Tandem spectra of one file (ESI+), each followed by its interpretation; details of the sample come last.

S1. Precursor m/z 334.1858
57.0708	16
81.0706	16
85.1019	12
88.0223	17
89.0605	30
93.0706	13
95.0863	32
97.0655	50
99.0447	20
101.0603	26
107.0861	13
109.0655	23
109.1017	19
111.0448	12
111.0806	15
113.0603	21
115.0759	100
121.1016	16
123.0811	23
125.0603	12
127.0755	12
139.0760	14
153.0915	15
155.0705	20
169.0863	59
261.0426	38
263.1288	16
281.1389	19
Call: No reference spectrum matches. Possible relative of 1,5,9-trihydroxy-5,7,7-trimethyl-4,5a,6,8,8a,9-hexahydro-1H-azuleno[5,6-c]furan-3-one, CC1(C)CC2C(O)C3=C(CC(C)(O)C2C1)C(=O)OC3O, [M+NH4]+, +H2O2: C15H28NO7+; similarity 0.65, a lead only. Formula candidates: C15H28NO7+ (score 0.64, explains 90%). Assuming C15H28NO7+: main product ions: 281.1389 C15H21O5+, 263.1288 C15H19O4+, 169.0863 C9H13O3+, 155.0705 C8H11O3+, 153.0915 C9H13O2+, 139.0760 C8H11O2+, 127.0755 C7H11O2+, 125.0603 C7H9O2+, 123.0811 C8H11O+, 121.1016 C9H13+, 115.0759 C6H11O2+, 113.0603 C6H9O2+, 111.0806 C7H11O+, 111.0448 C6H7O2+, 109.1017 C8H13+, 109.0655 C7H9O+, 107.0861 C8H11+, 101.0603 C5H9O2+, 99.0447 C5H7O2+, 97.0655 C6H9O+, 95.0863 C7H11+, 93.0706 C7H9+, 89.0605 C4H9O2+, 85.1019 C6H13+, 81.0706 C6H9+, 57.0708 C4H9+. Eluted at 7.6 min.

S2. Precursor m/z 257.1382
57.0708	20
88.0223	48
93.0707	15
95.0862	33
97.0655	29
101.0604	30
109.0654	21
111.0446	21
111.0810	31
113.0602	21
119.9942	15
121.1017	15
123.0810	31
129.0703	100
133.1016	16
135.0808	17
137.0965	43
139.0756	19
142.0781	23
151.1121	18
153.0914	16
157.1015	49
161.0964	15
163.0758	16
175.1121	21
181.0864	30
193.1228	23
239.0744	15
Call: Ion formula probably C13H21O5+. Eluted at 7.6 min.
Annotated peaks: 193.1228 C12H17O2+ (loss of CH2O2 + H2O); 181.0864 C10H13O3+ (loss of C3H8O2); 175.1121 C12H15O+ (loss of CH6O4); 163.0758 C10H11O2+ (loss of C3H10O3); 161.0964 C11H13O+ (loss of C2H8O4); 157.1015 C12H13+ (loss of CH8O5); 153.0914 C9H13O2+ (loss of C4H8O3); 151.1121 C10H15O+ (loss of C3H6O4); 142.0781 C11H10+•; 139.0756 C8H11O2+ (loss of C5H10O3); 137.0965 C9H13O+ (loss of C4H8O4); 135.0808 C9H11O+ (loss of C4H10O4); 133.1016 C10H13+ (loss of C3H8O5); 129.0703 C10H9+ (loss of C3H12O5); 123.0810 C8H11O+ (loss of C5H10O4); 121.1017 C9H13+ (loss of C4H8O5); 113.0602 C6H9O2+ (loss of C7H12O3); 111.0810 C7H11O+ (loss of C6H10O4); 111.0446 C6H7O2+ (loss of C7H14O3); 109.0654 C7H9O+ (loss of C6H12O4); 101.0604 C5H9O2+ (loss of C8H12O3); 97.0655 C6H9O+ (loss of C7H12O4); 95.0862 C7H11+ (loss of C6H10O5); 93.0707 C7H9+ (loss of C6H12O5); 57.0708 C4H9+

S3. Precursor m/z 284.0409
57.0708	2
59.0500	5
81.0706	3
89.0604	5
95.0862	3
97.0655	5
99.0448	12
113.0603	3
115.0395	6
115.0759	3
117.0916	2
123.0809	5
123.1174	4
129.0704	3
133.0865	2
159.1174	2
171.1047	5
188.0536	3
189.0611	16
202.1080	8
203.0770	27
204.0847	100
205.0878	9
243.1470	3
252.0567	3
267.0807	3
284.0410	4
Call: Ion formula probably C12H14NO3S2+. Eluted at 7.6 min.
Annotated peaks: 284.0410 precursor; 204.0847 C12H14NS+ (loss of SO3); 203.0770 C12H13NS+•; 189.0611 C11H11NS+•; 123.0809 C8H11O+ (loss of C4H3NO2S2); 115.0395 C5H7O3+ (loss of C7H7NS2); 99.0448 C5H7O2+ (loss of C7H7NOS2); 97.0655 C6H9O+ (loss of C6H5NO2S2); 59.0500 C3H7O+
Possible structures for C12H13NO3S2 [M+H]+ (probability): CN(C)c1cccc2c(SS(=O)(=O)O)cccc12 (in silico): 0.17; not listed: 0.83

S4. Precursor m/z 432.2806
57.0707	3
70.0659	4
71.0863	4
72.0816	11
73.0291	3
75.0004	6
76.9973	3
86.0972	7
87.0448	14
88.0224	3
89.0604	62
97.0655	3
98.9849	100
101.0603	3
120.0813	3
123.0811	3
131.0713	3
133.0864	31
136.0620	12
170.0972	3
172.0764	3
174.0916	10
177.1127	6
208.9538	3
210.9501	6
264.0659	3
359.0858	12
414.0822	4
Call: Composition C18H42NO10+; not identified further. Likely class: Organooxygen compounds. Eluted at 7.6 min.
Annotated peaks: 177.1127 C8H17O4+; 133.0864 C6H13O3+; 89.0604 C4H9O2+; 87.0448 C4H7O2+; 71.0863 C5H11+

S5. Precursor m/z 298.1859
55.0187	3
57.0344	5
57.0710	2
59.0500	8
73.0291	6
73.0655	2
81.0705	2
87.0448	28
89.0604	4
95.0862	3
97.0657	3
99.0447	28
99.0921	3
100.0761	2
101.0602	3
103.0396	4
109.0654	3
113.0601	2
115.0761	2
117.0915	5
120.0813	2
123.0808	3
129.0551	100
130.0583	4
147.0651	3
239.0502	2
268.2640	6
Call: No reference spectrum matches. Formula candidates: C12H28NO7+ (score 0.76, explains 86%). If right, neutral C12H24O7, [M+NH4]+. Assuming C12H28NO7+: peaks explained: 129.0551 C6H9O3+, 117.0915 C6H13O2+, 99.0447 C5H7O2+, 89.0604 C4H9O2+, 87.0448 C4H7O2+, 73.0291 C3H5O2+, 59.0500 C3H7O+, 57.0344 C3H5O+. Eluted at 7.6 min.

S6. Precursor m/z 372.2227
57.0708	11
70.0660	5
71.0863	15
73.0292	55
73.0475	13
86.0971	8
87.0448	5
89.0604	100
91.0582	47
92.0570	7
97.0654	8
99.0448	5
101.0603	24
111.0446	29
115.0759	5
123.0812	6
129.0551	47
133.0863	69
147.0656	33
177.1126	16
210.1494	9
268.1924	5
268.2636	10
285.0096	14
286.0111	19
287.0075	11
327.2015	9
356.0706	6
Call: Likely formula C15H30O9 ([M+NH4]+, ion C15H34NO9+). Eluted at 7.6 min.
Annotated peaks: 210.1494 C12H20NO2+ (loss of C3H14O7); 177.1126 C8H17O4+ (loss of C7H17NO5); 147.0656 C6H11O4+; 133.0863 C6H13O3+; 129.0551 C6H9O3+; 123.0812 C8H11O+; 115.0759 C6H11O2+; 111.0446 C6H7O2+; 101.0603 C5H9O2+; 99.0448 C5H7O2+; 97.0654 C6H9O+; 89.0604 C4H9O2+; 87.0448 C4H7O2+; 73.0292 C3H5O2+; 71.0863 C5H11+; 57.0708 C4H9+
Possible structures for C15H30O9 [M+NH4]+ (probability): O=C(O)CCOCCOCCOCCOCCOCCOCCO: 0.25; O=COCCOCCOCCOCCOCCOCCOCCO (in silico): 0.10; not listed: 0.65

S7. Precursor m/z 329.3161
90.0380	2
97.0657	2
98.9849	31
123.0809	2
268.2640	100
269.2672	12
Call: Tentatively N,N-dimethyl-3-(tetradecanoylamino)propan-1-amine oxide, CCCCCCCCCCCCCC(=O)NCCC[N+](C)(C)[O-] or a related isomer (C19H40N2O2, [M+H]+). Likely class: Fatty Acyls. Eluted at 7.6 min.
Annotated peaks: 268.2640 C17H34NO+ (loss of C2H7NO)
Possible structures for C19H40N2O2 [M+H]+ (probability): N,N-dimethyl-3-(tetradecanoylamino)propan-1-amine oxide, CCCCCCCCCCCCCC(=O)NCCC[N+](C)(C)[O-]: 0.56; not listed: 0.44

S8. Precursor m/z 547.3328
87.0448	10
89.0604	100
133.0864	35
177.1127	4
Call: [M+H]+ of C24H50O13, probably dodecaethylene glycol, OCCOCCOCCOCCOCCOCCOCCOCCOCCOCCOCCOCCO. Likely class: Organooxygen compounds. Eluted at 7.6 min.
Annotated peaks: 133.0864 C6H13O3+ from *CCOCCOCCO; 89.0604 C4H9O2+ from *CCOCCO; 87.0448 C4H7O2+
Possible structures for C24H50O13 [M+H]+ (probability): dodecaethylene glycol, OCCOCCOCCOCCOCCOCCOCCOCCOCCOCCOCCOCCO: 0.84; not listed: 0.16

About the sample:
Source given for the study: environmental samples
This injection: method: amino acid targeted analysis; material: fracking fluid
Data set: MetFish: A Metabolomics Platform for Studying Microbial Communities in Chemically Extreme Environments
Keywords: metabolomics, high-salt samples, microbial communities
